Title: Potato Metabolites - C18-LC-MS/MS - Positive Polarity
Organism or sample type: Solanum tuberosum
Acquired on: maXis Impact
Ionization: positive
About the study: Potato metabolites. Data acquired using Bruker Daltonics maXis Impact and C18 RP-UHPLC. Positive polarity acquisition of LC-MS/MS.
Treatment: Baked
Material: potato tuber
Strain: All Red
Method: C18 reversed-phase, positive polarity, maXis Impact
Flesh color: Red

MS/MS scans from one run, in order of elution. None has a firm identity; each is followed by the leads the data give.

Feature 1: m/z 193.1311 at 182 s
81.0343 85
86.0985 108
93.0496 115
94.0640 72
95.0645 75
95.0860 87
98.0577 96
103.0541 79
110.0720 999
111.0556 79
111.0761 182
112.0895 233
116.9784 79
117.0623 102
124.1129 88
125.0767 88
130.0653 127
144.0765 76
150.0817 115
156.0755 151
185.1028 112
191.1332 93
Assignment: Low-mass fragments fit 124.1129 C8H14N+, 95.0860 C7H11+.

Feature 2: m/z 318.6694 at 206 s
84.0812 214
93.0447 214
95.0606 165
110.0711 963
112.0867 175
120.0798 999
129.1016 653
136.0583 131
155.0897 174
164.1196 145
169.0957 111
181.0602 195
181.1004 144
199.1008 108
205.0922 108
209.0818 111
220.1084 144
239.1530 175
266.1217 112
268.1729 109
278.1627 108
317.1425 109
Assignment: Low-mass fragments fit 95.0606 C5H7N2+, 93.0447 C5H5N2+, 84.0812 C5H10N+. Commonly read as 84.0812 (lysine or pipecolate immonium), though other structures fit.

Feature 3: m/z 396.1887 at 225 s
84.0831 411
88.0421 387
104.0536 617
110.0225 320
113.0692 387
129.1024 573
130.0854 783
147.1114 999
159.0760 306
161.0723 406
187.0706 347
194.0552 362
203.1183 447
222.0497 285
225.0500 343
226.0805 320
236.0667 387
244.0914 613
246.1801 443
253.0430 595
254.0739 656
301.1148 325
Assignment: No confident match or formula.

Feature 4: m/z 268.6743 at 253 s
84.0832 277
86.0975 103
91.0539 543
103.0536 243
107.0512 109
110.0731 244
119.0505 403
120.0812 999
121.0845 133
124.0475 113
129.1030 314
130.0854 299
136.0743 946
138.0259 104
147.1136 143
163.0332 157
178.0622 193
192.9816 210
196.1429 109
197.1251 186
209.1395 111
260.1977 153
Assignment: Unknown.

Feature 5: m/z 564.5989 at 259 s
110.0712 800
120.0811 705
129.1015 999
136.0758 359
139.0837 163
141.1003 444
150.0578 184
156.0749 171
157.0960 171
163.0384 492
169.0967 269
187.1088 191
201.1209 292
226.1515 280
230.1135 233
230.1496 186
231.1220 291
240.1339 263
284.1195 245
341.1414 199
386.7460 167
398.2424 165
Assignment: No annotation.

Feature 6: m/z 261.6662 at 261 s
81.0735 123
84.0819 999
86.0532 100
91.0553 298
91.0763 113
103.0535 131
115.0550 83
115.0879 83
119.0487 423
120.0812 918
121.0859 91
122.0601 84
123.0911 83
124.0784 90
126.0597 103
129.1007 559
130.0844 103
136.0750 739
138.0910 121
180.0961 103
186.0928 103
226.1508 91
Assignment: Unassigned.

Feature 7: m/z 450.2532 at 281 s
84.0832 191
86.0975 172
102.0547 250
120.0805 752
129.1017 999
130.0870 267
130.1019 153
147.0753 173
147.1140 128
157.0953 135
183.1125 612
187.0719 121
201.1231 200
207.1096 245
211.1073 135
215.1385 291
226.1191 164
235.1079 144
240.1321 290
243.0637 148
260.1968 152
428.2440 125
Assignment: Low-mass fragments fit 130.0870 C6H12NO2+, 102.0547 C4H8NO2+, 86.0975 C5H12N+. Commonly read as 86.0975 (leucine or isoleucine immonium), though other structures fit.

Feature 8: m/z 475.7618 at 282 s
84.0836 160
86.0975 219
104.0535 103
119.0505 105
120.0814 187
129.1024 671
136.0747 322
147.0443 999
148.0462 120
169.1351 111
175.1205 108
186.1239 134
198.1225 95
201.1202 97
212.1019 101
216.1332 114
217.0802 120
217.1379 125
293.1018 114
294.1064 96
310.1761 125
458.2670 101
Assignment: Low-mass fragments fit 86.0975 C5H12N+. Commonly read as 86.0975 (leucine or isoleucine immonium), though other structures fit.

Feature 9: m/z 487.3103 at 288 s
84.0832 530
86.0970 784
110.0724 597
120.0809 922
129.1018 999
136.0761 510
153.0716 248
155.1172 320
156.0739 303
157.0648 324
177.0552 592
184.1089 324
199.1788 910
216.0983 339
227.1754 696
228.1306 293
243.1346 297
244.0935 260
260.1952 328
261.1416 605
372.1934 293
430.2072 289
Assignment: Low-mass fragments fit 86.0970 C5H12N+. Commonly read as 86.0970 (leucine or isoleucine immonium), though other structures fit.

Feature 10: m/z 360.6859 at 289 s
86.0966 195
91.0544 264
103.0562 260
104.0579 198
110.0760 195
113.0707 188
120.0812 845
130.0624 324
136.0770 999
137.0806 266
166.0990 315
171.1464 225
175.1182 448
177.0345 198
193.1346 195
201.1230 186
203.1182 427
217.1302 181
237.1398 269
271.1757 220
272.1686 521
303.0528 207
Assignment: Low-mass fragments fit 136.0770 C8H10NO+, 113.0707 C5H9N2O+, 91.0544 C7H7+, 86.0966 C5H12N+. Commonly read as 136.0770 (tyrosine immonium), 91.0544 (benzyl or tropylium), 86.0966 (leucine or isoleucine immonium), though other structures fit.

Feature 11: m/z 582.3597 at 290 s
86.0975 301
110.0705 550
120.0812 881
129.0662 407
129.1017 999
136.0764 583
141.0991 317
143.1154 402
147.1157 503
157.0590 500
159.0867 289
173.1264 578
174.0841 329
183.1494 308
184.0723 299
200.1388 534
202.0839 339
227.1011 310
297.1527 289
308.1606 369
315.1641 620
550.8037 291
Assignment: Low-mass fragments fit 136.0764 C8H10NO+, 86.0975 C5H12N+. Commonly read as 136.0764 (tyrosine immonium), though other structures fit.

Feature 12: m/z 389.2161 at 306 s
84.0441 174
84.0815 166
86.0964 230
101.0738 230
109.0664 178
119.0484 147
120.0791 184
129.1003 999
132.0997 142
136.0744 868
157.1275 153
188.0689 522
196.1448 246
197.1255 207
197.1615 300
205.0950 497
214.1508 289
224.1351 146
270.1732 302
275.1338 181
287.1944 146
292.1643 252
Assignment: Low-mass fragments fit 86.0964 C5H12N+, 84.0815 C5H10N+, 84.0441 C4H6NO+. Commonly read as 86.0964 (leucine or isoleucine immonium), 84.0815 (lysine or pipecolate immonium), 84.0441 (glutamate or glutamine fragment), though other structures fit.

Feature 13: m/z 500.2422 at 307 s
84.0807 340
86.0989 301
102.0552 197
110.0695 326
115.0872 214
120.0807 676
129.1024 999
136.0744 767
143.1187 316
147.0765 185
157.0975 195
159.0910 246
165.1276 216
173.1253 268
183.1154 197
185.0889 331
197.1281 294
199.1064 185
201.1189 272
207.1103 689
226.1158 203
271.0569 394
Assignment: Low-mass fragments fit 143.1187 C7H15N2O+, 115.0872 C5H11N2O+, 102.0552 C4H8NO2+, 84.0807 C5H10N+. Commonly read as 84.0807 (lysine or pipecolate immonium), though other structures fit.

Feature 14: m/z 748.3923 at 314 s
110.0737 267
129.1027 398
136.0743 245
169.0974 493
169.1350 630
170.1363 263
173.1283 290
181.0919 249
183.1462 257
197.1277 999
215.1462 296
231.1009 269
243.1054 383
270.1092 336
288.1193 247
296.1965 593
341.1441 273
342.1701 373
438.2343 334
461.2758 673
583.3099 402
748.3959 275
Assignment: Low-mass fragments fit 169.1350 C9H17N2O+.

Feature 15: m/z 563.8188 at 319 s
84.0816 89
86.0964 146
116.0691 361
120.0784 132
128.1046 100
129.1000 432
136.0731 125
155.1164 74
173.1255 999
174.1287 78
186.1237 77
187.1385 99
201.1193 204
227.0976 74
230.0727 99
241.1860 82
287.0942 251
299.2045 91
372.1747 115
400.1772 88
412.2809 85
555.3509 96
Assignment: Low-mass fragments fit 86.0964 C5H12N+, 84.0816 C5H10N+.

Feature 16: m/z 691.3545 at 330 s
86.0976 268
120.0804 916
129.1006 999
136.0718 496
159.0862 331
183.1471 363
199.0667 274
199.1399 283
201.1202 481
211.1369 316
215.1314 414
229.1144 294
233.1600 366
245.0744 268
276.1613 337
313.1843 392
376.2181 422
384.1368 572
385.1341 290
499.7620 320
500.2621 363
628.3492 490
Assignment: Low-mass fragments fit 86.0976 C5H12N+. Commonly read as 86.0976 (leucine or isoleucine immonium), though other structures fit.

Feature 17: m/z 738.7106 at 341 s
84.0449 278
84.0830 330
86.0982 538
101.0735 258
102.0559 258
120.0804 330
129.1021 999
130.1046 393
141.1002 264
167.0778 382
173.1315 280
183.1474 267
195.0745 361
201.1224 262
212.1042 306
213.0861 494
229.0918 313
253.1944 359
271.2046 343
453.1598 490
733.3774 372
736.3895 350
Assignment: Low-mass fragments fit 102.0559 C4H8NO2+, 84.0449 C4H6NO+. Commonly read as 84.0449 (glutamate or glutamine fragment), though other structures fit.

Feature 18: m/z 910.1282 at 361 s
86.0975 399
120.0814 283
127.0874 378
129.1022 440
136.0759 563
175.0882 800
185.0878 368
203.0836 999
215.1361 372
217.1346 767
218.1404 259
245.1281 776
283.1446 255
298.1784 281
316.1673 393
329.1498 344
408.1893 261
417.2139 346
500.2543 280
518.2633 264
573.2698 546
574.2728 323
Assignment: Low-mass fragments fit 127.0874 C6H11N2O+, 86.0975 C5H12N+. Commonly read as 86.0975 (leucine or isoleucine immonium), though other structures fit.

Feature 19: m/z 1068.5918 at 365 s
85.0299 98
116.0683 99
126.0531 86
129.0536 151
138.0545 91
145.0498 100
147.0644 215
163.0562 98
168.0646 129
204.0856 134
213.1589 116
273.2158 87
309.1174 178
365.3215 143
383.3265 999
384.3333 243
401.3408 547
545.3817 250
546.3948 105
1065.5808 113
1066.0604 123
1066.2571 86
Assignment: C51H90NO22+; most likely C51H86O22 as [M+NH4]+. No structure assigned. Some main peaks are unassigned, so the spectrum may be mixed.

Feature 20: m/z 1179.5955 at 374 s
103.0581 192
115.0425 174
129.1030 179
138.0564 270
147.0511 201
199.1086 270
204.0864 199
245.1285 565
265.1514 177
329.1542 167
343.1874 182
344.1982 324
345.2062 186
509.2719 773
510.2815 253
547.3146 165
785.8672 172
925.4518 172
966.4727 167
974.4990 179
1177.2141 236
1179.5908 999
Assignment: Low-mass fragments fit 138.0564 C7H8NO2+.

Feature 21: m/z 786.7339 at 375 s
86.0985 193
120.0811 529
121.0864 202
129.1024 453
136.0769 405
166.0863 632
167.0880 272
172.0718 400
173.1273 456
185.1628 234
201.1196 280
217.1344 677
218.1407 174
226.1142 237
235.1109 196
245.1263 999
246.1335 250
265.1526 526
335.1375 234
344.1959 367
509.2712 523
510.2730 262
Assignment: Low-mass fragments fit 136.0769 C8H10NO+. Commonly read as 136.0769 (tyrosine immonium), though other structures fit.

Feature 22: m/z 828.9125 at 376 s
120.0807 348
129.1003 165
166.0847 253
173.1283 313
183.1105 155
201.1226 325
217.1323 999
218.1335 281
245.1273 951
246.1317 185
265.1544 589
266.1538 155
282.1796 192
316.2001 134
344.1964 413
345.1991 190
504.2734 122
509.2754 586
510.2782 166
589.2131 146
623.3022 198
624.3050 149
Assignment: Unassigned.
